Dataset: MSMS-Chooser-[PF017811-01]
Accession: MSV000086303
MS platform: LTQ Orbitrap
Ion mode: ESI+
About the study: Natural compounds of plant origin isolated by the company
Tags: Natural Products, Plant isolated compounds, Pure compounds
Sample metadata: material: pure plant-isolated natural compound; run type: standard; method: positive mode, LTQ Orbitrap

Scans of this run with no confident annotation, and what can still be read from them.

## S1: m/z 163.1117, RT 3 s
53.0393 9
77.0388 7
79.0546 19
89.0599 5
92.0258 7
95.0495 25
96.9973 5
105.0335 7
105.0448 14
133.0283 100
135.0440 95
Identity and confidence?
Best ion formula, uncertain: C11H15O+. The call may need more than this one scan.

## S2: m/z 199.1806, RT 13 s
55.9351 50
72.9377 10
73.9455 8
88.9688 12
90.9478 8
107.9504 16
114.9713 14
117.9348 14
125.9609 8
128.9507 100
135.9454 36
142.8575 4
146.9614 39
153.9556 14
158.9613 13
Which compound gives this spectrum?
Reads as inorganic or metal-containing ion.

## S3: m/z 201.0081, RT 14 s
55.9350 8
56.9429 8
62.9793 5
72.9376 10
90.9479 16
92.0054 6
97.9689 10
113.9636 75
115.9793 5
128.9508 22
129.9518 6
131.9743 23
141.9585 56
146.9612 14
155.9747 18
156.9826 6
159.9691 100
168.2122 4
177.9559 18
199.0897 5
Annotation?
Reads as inorganic or metal-containing ion.

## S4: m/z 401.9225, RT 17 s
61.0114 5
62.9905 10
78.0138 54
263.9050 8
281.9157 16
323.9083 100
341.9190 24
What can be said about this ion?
Reads as inorganic or metal-containing ion.

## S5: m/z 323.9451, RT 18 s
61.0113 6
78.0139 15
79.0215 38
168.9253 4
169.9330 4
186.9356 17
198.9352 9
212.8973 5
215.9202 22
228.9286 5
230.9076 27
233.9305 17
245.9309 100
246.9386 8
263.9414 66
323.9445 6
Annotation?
Reads as inorganic or metal-containing ion.

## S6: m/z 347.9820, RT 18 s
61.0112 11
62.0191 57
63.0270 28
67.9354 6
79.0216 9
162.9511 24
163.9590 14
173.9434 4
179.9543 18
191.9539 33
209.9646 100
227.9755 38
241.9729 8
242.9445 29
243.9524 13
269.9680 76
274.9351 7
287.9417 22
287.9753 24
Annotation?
Reads as inorganic or metal-containing ion.

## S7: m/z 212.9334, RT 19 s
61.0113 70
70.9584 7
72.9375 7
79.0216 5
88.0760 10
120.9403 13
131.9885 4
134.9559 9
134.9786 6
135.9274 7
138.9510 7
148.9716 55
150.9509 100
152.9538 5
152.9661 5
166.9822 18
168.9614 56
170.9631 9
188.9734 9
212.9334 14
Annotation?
Reads as inorganic or metal-containing ion.

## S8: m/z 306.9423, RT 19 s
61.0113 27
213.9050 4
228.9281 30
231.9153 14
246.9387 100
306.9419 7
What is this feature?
Reads as inorganic or metal-containing ion.
